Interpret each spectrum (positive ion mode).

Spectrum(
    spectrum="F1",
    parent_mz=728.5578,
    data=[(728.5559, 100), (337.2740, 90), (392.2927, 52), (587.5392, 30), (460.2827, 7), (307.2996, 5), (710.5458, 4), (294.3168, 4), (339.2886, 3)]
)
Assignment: A weak lead: PE O-36:3, C41H78NO7P, [M+H]+. Confidence 0.52. Retention 436 s.
Peak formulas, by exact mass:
  m/z 294.3168 C20H40N+
  m/z 307.2996 C21H39O+
  m/z 337.2740 C21H37O3+
  m/z 460.2827 C23H43NO6P+
  m/z 587.5392 C39H71O3+
  m/z 710.5458 C41H77NO6P+ (loss of H2O)
  m/z 728.5559 precursor

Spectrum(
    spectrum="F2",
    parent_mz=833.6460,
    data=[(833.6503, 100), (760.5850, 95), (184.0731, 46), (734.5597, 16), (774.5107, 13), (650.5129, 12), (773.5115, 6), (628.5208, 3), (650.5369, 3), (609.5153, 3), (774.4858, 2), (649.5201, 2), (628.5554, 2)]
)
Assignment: Likely the lipid SM 44:6;O2 (C49H89N2O6P, [M+H]+). Confidence 0.74. Retention 397 s.
Peak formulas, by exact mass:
  m/z 184.0731 C5H15NO4P+
  m/z 650.5129 C38H71N2O4P+•
  m/z 760.5850 C45H81N2O5P+•
  m/z 833.6503 precursor

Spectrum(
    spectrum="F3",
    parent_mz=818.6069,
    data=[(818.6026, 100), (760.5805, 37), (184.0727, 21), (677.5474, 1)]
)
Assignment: Ion C48H85NO7P+, likely [M+H]+ of C48H84NO7P; structure open. Confidence 0.83. Retention 396 s.
Peak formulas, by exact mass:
  m/z 184.0727 C5H15NO4P+
  m/z 760.5805 C46H81O6P+•
  m/z 818.6026 precursor

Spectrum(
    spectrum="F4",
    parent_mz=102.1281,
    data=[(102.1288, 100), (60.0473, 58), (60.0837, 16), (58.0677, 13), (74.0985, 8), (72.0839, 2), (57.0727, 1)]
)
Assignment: Best ion formula, uncertain: C6H16N+. Retention 443 s.

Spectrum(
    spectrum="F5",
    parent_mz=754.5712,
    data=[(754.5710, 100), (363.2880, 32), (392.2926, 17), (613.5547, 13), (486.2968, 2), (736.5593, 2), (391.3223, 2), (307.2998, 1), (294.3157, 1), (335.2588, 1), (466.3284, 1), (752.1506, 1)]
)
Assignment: A weak lead: PE O-38:4, C43H80NO7P, [M+H]+. Confidence 0.60. Retention 449 s.
Peak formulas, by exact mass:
  m/z 307.2998 C21H39O+
  m/z 363.2880 C23H39O3+
  m/z 391.3223 C25H43O3+
  m/z 486.2968 C25H45NO6P+
  m/z 613.5547 C41H73O3+
  m/z 754.5710 precursor

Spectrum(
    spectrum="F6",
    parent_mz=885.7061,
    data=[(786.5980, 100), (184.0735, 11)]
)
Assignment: Likely the lipid PC 42:3 (C50H94NO8P, [M+NH4]+). Confidence 0.82. Retention 412 s.
Peak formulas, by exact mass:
  m/z 184.0735 C5H15NO4P+
  m/z 786.5980 C44H85NO8P+ (loss of C6H13N)

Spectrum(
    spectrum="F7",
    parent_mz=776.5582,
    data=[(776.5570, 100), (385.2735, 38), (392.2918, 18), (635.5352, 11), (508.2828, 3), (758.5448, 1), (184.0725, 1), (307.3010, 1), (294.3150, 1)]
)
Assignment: A weak lead: PE O-40:7, C45H78NO7P, [M+H]+. Confidence 0.51. Retention 429 s.
Peak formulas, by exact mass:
  m/z 392.2918 C20H43NO4P+
  m/z 508.2828 C27H43NO6P+
  m/z 776.5570 precursor

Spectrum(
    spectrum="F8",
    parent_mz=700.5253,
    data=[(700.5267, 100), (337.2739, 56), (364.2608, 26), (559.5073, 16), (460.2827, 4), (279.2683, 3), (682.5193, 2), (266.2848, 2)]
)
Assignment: A weak lead: PE O-34:3, C39H74NO7P, [M+H]+. Confidence 0.58. Retention 403 s.
Peak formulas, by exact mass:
  m/z 279.2683 C19H35O+
  m/z 337.2739 C21H37O3+
  m/z 364.2608 C18H39NO4P+
  m/z 460.2827 C23H43NO6P+
  m/z 559.5073 C37H67O3+
  m/z 682.5193 C39H73NO6P+ (loss of H2O)
  m/z 700.5267 precursor

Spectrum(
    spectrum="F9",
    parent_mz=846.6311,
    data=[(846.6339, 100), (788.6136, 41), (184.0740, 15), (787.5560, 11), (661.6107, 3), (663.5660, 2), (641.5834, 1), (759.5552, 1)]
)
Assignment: Best ion formula, uncertain: C50H89NO7P+. A better scan would help confirm this. Retention 455 s.

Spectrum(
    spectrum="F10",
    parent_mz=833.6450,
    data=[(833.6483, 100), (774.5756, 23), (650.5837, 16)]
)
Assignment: Likely the lipid SM 42:3;O2 (C47H91N2O6P, [M+Na]+). Confidence 0.80. Retention 437 s.
Peak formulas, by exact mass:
  m/z 774.5756 C44H82NNaO6P+ (loss of C3H9N)
  m/z 833.6483 precursor

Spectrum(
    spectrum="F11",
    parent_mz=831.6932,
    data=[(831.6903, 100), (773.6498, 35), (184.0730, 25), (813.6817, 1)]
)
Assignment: Likely the lipid SM 42:1;O3 (C47H95N2O7P, [M+H]+). A better scan would help confirm this. Confidence 0.77. Retention 448 s.
Peak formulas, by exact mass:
  m/z 184.0730 C5H15NO4P+
  m/z 773.6498 C44H90N2O6P+ (loss of C3H6O)
  m/z 831.6903 precursor

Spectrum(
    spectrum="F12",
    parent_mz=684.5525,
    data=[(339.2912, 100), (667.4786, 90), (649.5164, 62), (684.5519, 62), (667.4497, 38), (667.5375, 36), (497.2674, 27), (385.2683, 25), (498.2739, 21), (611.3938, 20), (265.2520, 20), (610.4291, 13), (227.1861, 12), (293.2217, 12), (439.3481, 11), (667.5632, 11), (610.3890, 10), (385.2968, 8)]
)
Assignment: The ion is C43H74NO5+. A better scan would help confirm this. Retention 452 s.

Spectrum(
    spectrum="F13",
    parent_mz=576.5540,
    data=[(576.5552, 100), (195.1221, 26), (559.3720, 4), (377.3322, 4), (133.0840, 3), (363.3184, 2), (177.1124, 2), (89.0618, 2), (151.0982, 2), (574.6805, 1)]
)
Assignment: Ion C34H74NO5+, likely [M+NH4]+ of C34H70O5; structure open. A better scan would help confirm this. Confidence 0.74. Retention 444 s.
Peak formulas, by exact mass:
  m/z 195.1221 C8H19O5+
  m/z 576.5552 precursor
Ranked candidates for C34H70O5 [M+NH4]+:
  CCCCCCCCCCCCCCCCCCCCCCCCCCOCCOCCOCCOCCO (in silico) 0.11
  CCCCCCCCCCCCCOCCOCCOCCOCCOCCCCCCCCCCCCC 0.03
  none of these 0.86

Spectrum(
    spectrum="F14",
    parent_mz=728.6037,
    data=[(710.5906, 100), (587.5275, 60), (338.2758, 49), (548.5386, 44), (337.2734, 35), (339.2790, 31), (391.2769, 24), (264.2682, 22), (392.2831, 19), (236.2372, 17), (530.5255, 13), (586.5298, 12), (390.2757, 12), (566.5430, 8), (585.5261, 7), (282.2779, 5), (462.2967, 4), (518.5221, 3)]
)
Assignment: Ion C42H82NO8+, likely [M+H]+ of C42H81NO8; structure open. Likely class: Sphingolipids. Confidence 0.88. Retention 405 s.
Peak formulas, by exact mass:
  m/z 236.2372 C16H30N+
  m/z 264.2682 C18H34N+
  m/z 282.2779 C18H36NO+
  m/z 337.2734 C21H37O3+
  m/z 390.2757 C24H38O4+•
  m/z 548.5386 C36H70NO2+
  m/z 585.5261 C39H69O3+
  m/z 586.5298 C39H70O3+•
  m/z 587.5275 C35H71O6+
  m/z 710.5906 C42H80NO7+ (loss of H2O)

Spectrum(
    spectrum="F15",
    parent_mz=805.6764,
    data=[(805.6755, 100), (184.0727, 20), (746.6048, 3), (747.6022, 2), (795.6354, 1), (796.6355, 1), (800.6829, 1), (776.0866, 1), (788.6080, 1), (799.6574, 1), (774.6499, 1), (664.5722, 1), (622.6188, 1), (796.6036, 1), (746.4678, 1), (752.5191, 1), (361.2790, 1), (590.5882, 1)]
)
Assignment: Best ion formula, uncertain: C45H94N2O7P+. Confidence 0.59. Retention 445 s.
Peak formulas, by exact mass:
  m/z 184.0727 C5H15NO4P+
  m/z 746.6048 C42H85NO7P+ (loss of C3H9N)
  m/z 747.6022 C41H84N2O7P+ (loss of C4H10)
  m/z 805.6755 precursor

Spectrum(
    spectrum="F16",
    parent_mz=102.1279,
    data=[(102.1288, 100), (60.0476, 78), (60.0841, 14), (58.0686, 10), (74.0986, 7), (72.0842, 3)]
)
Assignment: Best ion formula, uncertain: C6H16N+. Retention 420 s.

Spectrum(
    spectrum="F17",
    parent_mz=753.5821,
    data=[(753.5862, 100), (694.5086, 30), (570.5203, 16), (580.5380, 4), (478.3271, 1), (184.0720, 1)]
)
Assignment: Best ion formula, uncertain: C41H83N2NaO6P+. Retention 391 s.

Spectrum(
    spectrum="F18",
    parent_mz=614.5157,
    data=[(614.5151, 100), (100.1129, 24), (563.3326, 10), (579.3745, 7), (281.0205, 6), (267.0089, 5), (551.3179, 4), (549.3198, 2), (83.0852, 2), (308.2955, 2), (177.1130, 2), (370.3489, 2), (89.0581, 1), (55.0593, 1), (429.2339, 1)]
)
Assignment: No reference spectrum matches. Formula: undetermined. Fragments with one fitting formula: 100.1129 C6H14N+, 83.0852 C6H11+. Retention 444 s.

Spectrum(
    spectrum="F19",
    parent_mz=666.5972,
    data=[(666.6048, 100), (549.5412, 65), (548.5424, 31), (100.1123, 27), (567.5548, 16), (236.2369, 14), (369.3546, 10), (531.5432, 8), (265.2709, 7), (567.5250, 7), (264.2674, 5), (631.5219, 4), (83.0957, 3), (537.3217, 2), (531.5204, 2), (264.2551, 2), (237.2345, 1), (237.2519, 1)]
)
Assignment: Best ion formula, uncertain: C41H80NO5+. A better scan would help confirm this. Confidence 0.64. Retention 444 s.
Peak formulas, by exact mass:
  m/z 236.2369 C16H30N+
  m/z 264.2674 C18H34N+
  m/z 548.5424 C36H70NO2+
  m/z 549.5412 C40H69+
  m/z 666.6048 precursor

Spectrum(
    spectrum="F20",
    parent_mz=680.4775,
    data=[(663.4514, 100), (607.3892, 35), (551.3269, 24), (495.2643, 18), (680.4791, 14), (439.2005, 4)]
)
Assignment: Likely Tris(2,4-di-tert-butylphenyl)phosphate, CC(C)(C)c1ccc(OP(=O)(Oc2ccc(C(C)(C)C)cc2C(C)(C)C)Oc2ccc(C(C)(C)C)cc2C(C)(C)C)c(C(C)(C)C)c1 (C42H63O4P, [M+NH4]+). Confidence 0.73. Retention 454 s.
Peak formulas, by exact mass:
  m/z 495.2643 C30H40O4P+
  m/z 551.3269 C34H48O4P+
  m/z 607.3892 C38H56O4P+ (loss of C4H11N)
  m/z 663.4514 C42H64O4P+ (loss of NH3)
  m/z 680.4791 precursor
Ranked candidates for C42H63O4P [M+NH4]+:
  Tris(2,4-di-tert-butylphenyl)phosphate, CC(C)(C)c1ccc(OP(=O)(Oc2ccc(C(C)(C)C)cc2C(C)(C)C)Oc2ccc(C(C)(C)C)cc2C(C)(C)C)c(C(C)(C)C)c1 0.73
  tris(3,5-ditert-butylphenyl) phosphate, CC(C)(C)c1cc(OP(=O)(Oc2cc(C(C)(C)C)cc(C(C)(C)C)c2)Oc2cc(C(C)(C)C)cc(C(C)(C)C)c2)cc(C(C)(C)C)c1 0.04
  none of these 0.23

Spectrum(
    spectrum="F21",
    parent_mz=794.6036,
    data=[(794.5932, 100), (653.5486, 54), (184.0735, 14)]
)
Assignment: A weak lead: PC O-38:5, C46H84NO7P, [M+H]+. Confidence 0.50. Retention 420 s.
Peak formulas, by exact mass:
  m/z 184.0735 C5H15NO4P+

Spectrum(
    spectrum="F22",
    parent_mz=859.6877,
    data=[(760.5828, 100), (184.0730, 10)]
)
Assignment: Ion C48H96N2O8P+, likely [M+NH4]+ of C48H92NO8P; structure open. Confidence 0.82. Retention 400 s.
Peak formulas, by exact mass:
  m/z 184.0730 C5H15NO4P+
  m/z 760.5828 C42H83NO8P+ (loss of C6H13N)

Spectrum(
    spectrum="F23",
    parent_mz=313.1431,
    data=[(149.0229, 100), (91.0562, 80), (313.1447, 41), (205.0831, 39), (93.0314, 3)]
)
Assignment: The ion is C19H21O4+. A better scan would help confirm this. Retention 444 s.

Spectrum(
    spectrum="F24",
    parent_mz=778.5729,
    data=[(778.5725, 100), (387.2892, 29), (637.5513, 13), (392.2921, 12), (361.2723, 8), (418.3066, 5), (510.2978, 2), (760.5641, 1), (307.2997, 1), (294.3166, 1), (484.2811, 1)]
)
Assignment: A weak lead: PE O-40:6, C45H80NO7P, [M+H]+. Confidence 0.55. Retention 439 s.
Peak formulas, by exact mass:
  m/z 361.2723 C23H37O3+
  m/z 387.2892 C25H39O3+
  m/z 392.2921 C20H43NO4P+
  m/z 418.3066 C22H45NO4P+
  m/z 510.2978 C27H45NO6P+
  m/z 760.5641 C45H79NO6P+ (loss of H2O)
  m/z 778.5725 precursor

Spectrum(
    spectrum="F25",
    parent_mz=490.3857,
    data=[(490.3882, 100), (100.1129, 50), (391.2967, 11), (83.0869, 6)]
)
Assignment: Ion C30H52NO4+, likely [M+H]+ of C30H51NO4; structure open. A better scan would help confirm this. Confidence 0.71. Retention 433 s.
Peak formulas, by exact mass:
  m/z 100.1129 C6H14N+
  m/z 490.3882 precursor

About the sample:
Organism or sample type: Homo sapiens
Material: plasma
Treatment: rest
Method: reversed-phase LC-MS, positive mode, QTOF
Clinical group: healthy control
Title: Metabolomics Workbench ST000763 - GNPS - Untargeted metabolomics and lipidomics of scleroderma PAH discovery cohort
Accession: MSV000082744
